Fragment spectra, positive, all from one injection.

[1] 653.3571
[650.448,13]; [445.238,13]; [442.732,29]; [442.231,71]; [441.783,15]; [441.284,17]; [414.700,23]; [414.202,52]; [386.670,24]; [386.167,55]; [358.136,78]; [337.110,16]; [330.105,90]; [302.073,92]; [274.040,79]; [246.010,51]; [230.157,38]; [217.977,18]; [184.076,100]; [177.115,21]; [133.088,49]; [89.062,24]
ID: Small ions: 89.062 C4H9O2+. Often a marker: 89.062 (polyethylene glycol unit); isomers are possible. No confident formula. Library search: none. Retention 7.5 min.

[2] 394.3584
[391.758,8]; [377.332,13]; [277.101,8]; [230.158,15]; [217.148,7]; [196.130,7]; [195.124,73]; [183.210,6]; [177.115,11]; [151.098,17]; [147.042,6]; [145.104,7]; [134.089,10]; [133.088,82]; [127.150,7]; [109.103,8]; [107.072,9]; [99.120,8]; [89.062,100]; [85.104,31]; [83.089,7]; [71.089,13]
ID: Neutral losses: NH3 to 377.332. Small ions: 127.150 C9H19+. No confident formula. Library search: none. Retention 7.6 min.

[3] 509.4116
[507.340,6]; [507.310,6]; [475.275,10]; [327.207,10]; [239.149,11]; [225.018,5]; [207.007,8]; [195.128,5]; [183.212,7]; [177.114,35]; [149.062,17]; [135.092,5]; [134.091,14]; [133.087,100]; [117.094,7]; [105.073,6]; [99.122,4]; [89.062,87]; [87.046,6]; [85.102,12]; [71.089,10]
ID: Ion C27H57O8+, likely [M+H]+ of C27H56O8; structure open. A better scan would help confirm this. Retention 7.7 min.
Chance of each structure for C27H56O8 [M+H]+: 9% CCCCCCCCCCCCCOCCOCCOCCOCCOCCOCCOCCO | 7% CC(C)CCCCCCCCCCOCCOCCOCCOCCOCCOCCOCCO | 84% other
Peak formulas, by exact mass: 85.102: C6H13+ | 87.046: C4H7O2+ | 149.062: C9H9O2+ | 183.212: C13H27+ | 239.149: C10H23O6+

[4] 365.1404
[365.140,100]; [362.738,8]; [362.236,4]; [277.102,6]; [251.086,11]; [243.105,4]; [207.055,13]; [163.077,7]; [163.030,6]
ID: Best ion formula, uncertain: C20H22NaO5+. A better scan would help confirm this. Retention 7.7 min.

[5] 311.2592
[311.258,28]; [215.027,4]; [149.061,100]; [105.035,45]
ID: Best ion formula, uncertain: C19H35O3+. This ion alone may not settle the call. Retention 7.7 min.

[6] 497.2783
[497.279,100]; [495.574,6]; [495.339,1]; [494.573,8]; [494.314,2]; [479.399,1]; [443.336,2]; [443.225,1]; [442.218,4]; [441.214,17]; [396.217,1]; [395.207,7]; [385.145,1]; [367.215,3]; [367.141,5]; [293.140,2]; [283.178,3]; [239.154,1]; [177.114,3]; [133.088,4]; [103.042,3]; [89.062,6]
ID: Best ion formula, uncertain: C24H42NaO9+. A better scan would help confirm this. Retention 7.7 min.
Peak formulas, by exact mass: 133.088: C6H13O3+ | 177.114: C8H17O4+ | 283.178: C12H27O7+ | 367.141: C16H24NaO8+ | 367.215: C20H31O6+ | 385.145: C16H26NaO9+ | 441.214: C20H34NaO9+ | 497.279: C24H42NaO9+ (precursor)

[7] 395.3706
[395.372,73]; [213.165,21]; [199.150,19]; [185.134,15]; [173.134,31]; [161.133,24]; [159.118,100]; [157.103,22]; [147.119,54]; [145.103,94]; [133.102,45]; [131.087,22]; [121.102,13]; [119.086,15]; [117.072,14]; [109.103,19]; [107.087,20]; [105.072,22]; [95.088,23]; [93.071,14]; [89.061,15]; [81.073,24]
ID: Ion C29H47+, likely [M+H-2H2O]+ of C29H50O2; structure open. Retention 7.8 min.
Peak formulas, by exact mass: 93.071: C7H9+ | 95.088: C7H11+ | 105.072: C8H9+ | 107.087: C8H11+ | 109.103: C8H13+ | 117.072: C9H9+ | 119.086: C9H11+ | 121.102: C9H13+ | 131.087: C10H11+ | 133.102: C10H13+ | 145.103: C11H13+ | 147.119: C11H15+ | 157.103: C12H13+ | 159.118: C12H15+ | 161.133: C12H17+ | 173.134: C13H17+ | 185.134: C14H17+ | 199.150: C15H19+ | 213.165: C16H21+ | 395.372: C29H47+ (precursor)

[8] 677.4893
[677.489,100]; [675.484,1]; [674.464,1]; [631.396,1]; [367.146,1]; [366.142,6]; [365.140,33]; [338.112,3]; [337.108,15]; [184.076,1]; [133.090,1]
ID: Best ion formula, uncertain: C34H70NaO11+. This ion alone may not settle the call. Retention 7.8 min.

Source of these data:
Species: Homo sapiens
Mass spectrometer: maXis
Preparation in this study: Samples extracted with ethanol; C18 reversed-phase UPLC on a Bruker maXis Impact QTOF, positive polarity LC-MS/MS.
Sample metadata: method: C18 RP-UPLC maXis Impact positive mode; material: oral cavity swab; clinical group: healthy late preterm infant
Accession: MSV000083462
